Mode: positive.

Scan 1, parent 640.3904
121.0649 999 C8H9O+ from *CCOc1ccccc1
89.0598 670 C4H9O2+ from *CCOCCO
133.0860 448 C6H13O3+ from *CCOCCOCCO
165.0912 394 C10H13O2+ from *CCOCCOc1ccccc1
93.0700 183 C7H9+
87.0442 146 C4H7O2+
209.1173 134 C12H17O3+ from *CCOCCOCCOc1ccccc1
177.1123 110 C8H17O4+ from *CCOCCOCCOCCO
147.0805 90 C10H11O+
91.0543 65 C7H7+
95.0492 62 C6H7O+ from *Oc1ccccc1
131.0704 41 C6H11O3+
149.0963 36
103.0543 34
623.3640 33
119.0493 29
191.1068 27
175.0965 24
135.0806 23
119.0858 22
640.3981 20 C30H58NO13+ precursor
What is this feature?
Likely OCCOCCOCCOCCOCCOCCOCCOCCOCCOCCOCCOCCOc1ccccc1 (C30H54O13, [M+NH4]+). Likely class: Phenol ethers. Elutes at 7.3 min.
Structure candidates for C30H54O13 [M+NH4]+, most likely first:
OCCOCCOCCOCCOCCOCCOCCOCCOCCOCCOCCOCCOc1ccccc1 0.75
other 0.25

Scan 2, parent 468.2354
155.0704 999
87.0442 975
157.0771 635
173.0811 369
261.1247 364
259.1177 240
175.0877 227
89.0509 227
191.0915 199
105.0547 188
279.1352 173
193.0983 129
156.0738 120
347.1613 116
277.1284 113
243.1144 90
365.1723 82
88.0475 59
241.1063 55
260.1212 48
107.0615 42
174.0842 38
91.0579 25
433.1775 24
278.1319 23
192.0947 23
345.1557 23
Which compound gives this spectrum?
Small ions: 173.0811 C8H13O4+, 155.0704 C8H11O3+, 105.0547 C4H9O3+, 87.0442 C4H7O2+. Elutes at 7.3 min.

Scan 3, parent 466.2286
155.0704 999 C8H11O3+
87.0442 698 C4H7O2+
259.1178 379 C12H19O6+
173.0810 376 C8H13O4+
245.1385 253 C12H21O5+
191.0915 212 C8H15O5+
277.1284 174 C12H21O7+ loss of C8H15NO4
105.0547 140 C4H9O3+
241.1070 100 C12H17O5+
187.0966 96 C9H15O4+
111.0441 93 C6H7O2+
345.1546 91 C16H25O8+ loss of C4H11NO3
431.2307 86
363.1647 62 C16H27O9+ loss of C4H9NO2
101.0598 42 C5H9O2+
169.0861 39
129.0546 38
373.1862 36
227.1270 23
Identity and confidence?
Likely CC(O)CC(=O)OC(C)CC(=O)OC(C)CC(=O)OC(C)CC(=O)OC(C)CC(=O)O (C20H32O11, [M+NH4]+). Likely class: Carboxylic acids and derivatives. Elutes at 7.3 min.
Structure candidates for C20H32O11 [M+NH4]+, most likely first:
CC(O)CC(=O)OC(C)CC(=O)OC(C)CC(=O)OC(C)CC(=O)OC(C)CC(=O)O 0.73
other 0.27

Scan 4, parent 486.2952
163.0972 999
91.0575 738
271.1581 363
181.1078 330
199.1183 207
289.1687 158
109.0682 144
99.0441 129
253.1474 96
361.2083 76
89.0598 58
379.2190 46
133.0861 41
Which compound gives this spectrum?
Small ions: 99.0441 C5H7O2+, 89.0598 C4H9O2+. Elutes at 7.3 min.

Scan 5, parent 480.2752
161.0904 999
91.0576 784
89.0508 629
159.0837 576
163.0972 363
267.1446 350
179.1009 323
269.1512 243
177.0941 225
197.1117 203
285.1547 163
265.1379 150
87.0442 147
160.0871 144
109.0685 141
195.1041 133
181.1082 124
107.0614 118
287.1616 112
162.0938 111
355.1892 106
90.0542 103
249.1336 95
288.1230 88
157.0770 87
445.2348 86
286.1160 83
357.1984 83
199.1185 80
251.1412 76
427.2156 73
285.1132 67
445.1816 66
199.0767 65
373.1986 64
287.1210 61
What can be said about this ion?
Small ions: 87.0442 C4H7O2+. Elutes at 7.3 min.

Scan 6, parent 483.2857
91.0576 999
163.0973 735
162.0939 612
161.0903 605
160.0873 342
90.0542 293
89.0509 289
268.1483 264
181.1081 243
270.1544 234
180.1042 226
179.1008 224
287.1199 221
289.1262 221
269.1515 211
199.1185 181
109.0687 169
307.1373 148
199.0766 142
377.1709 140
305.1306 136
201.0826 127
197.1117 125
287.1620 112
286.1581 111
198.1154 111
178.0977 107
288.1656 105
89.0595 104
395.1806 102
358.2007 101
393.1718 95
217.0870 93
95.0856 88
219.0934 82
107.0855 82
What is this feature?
Small ions: 160.0873 C9H10N3+, 107.0855 C8H11+, 95.0856 C7H11+, 89.0595 C4H9O2+. Elutes at 7.4 min.

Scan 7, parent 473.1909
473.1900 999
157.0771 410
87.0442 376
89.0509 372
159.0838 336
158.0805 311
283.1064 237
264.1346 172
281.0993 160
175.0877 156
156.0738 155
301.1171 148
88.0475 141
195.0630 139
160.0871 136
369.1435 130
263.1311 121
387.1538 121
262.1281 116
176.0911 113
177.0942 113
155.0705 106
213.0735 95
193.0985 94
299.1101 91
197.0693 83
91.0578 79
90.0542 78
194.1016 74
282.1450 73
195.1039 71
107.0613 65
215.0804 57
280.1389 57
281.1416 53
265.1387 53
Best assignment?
Small ions: 155.0705 C8H11O3+, 87.0442 C4H7O2+. Elutes at 7.4 min.

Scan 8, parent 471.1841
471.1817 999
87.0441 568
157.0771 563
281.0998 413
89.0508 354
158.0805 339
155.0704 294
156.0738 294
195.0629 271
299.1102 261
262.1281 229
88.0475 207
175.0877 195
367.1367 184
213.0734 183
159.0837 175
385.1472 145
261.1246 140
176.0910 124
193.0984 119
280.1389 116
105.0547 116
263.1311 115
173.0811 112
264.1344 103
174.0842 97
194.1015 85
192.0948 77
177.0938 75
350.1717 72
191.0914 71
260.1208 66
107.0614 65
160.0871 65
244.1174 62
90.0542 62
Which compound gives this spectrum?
Composition C20H32NaO11+; not identified further. This scan alone may not settle the call. Elutes at 7.4 min.

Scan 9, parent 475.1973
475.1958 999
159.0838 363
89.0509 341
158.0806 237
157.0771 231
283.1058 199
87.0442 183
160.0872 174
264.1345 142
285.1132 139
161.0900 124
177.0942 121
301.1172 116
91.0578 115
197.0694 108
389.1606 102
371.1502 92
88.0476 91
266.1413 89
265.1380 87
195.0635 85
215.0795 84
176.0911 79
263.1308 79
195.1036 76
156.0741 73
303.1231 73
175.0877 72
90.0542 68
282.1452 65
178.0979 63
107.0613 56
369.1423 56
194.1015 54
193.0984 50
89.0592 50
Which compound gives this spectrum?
Small ions: 87.0442 C4H7O2+. Elutes at 7.4 min.

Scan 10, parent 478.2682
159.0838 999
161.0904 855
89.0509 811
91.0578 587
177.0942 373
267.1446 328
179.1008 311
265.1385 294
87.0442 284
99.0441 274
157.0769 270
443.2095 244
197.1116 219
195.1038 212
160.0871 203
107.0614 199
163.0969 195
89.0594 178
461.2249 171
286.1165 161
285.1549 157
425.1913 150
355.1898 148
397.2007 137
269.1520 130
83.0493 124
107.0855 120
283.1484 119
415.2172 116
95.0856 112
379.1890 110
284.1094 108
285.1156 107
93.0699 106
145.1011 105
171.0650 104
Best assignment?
Small ions: 163.0969 C7H15O4+, 145.1011 C11H13+, 107.0855 C8H11+, 99.0441 C5H7O2+, 95.0856 C7H11+, 93.0699 C7H9+, 89.0594 C4H9O2+, 87.0442 C4H7O2+, 83.0493 C5H7O+. Elutes at 7.4 min.

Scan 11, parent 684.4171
121.0648 999 C8H9O+
89.0598 716 C4H9O2+
133.0860 441 C6H13O3+
165.0912 371 C10H13O2+
93.0699 187 C7H9+
87.0442 159 C4H7O2+
209.1173 129 C12H17O3+
177.1122 115 C8H17O4+
147.0806 93 C10H11O+
95.0492 73 C6H7O+
91.0543 65 C7H7+
131.0703 60 C6H11O3+
119.0856 38
149.0962 34
119.0491 33
191.1073 32
135.0803 31
117.0911 29
667.3935 27
103.0543 27
139.0755 26
163.1119 24
175.0962 22
173.0963 22
163.0754 20
What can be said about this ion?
[M+NH4]+ of C32H58O14; best candidate, uncertain: OCCOCCOCCOCCOCCOCCOCCOCCOCCOCCOCCOCCOCCOc1ccccc1. Likely class: Phenol ethers. Elutes at 7.4 min.
Structure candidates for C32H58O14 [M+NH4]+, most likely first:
OCCOCCOCCOCCOCCOCCOCCOCCOCCOCCOCCOCCOCCOc1ccccc1 0.61
other 0.39

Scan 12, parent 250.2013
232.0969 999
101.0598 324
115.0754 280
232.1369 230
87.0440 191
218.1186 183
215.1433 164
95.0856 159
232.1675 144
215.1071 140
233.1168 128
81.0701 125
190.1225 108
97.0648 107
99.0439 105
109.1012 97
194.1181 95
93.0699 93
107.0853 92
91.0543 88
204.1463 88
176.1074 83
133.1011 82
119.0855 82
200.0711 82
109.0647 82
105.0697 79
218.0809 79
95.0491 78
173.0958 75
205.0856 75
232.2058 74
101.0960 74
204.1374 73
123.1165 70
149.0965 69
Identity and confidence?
Ion formula probably C12H28NO4+. Another ion of the same compound would help confirm this. Elutes at 7.4 min.

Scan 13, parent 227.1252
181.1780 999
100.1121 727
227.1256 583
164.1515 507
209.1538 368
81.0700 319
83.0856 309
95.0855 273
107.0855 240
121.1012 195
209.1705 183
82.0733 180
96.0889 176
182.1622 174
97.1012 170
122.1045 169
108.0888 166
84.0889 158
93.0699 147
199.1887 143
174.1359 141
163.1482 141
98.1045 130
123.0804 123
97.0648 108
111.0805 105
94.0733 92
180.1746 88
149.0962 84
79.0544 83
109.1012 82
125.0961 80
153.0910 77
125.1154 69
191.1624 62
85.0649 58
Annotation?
Ion C10H20NaO4+, likely [M+Na]+ of C10H20O4; structure open. Much of the strong signal is not assigned to this ion. Elutes at 7.4 min.

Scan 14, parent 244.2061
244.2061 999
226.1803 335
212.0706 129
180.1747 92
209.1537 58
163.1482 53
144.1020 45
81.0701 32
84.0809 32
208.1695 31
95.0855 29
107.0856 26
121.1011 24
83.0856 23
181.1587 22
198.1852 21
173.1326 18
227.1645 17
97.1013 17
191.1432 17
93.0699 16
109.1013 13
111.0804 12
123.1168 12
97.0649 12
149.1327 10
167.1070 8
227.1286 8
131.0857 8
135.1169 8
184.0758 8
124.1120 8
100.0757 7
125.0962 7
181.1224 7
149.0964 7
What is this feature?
Small ions: 173.1326 C13H17+, 163.1482 C12H19+, 121.1011 C9H13+, 107.0856 C8H11+, 95.0855 C7H11+, 84.0809 C5H10N+, 83.0856 C6H11+, 81.0701 C6H9+. Elutes at 7.5 min.

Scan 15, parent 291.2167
157.1225 999 C9H17O2+ loss of C6H14O3
115.0755 619 C6H11O2+ loss of C9H20O3
99.0805 473 C6H11O+ loss of C9H20O4
81.0701 332 C6H9+
97.0649 191 C6H9O+ loss of C9H22O4
117.0911 150 C6H13O2+ loss of C9H18O3
273.1851 119
273.1489 88
101.0962 76 C6H13O+ loss of C9H18O4
291.2176 64 C15H31O5+ precursor
245.1538 64
85.0649 61 C5H9O+
79.0545 59 C6H7+
101.0598 58 C5H9O2+ loss of C10H22O3
231.1377 55
107.0857 54 C8H11+ loss of C7H20O5
93.0701 51 C7H9+ loss of C8H22O5
133.1013 47 C10H13+ loss of C5H18O5
185.1325 47
159.1169 46 C12H15+ loss of C3H16O5
145.1013 46 C11H13+ loss of C4H18O5
213.1274 46
171.1170 46
157.1013 44 C12H13+ loss of C3H18O5
121.1013 42 C9H13+ loss of C6H18O5
95.0856 41 C7H11+ loss of C8H20O5
255.1748 41
119.0856 41 C9H11+ loss of C6H20O5
105.0699 41 C8H9+ loss of C7H22O5
109.1014 38
131.0857 37
99.0443 36
149.0962 35
175.1328 34
217.1226 34
227.1437 33
What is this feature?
Ion C15H31O5+, likely [M+H]+ of C15H30O5; structure open. Elutes at 7.6 min.

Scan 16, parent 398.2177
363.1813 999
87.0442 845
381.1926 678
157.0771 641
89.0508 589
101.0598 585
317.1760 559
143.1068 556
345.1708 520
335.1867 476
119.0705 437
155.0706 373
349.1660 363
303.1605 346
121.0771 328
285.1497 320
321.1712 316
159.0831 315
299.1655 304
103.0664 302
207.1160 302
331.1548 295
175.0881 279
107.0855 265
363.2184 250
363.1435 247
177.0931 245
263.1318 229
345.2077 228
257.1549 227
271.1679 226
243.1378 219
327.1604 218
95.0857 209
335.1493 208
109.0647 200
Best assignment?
Likely calcium adduct ion: CaC16H38O8+. Elutes at 7.6 min.

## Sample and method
Source given for the study: environmental samples
Acquired on: Q Exactive
Study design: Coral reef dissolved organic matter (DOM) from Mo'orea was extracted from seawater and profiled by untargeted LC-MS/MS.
Material: seawater DOM (PPL extract)
Method: Q Exactive LC-MS/MS, PPL extract
Setting: coral reef, Mo'orea
Title: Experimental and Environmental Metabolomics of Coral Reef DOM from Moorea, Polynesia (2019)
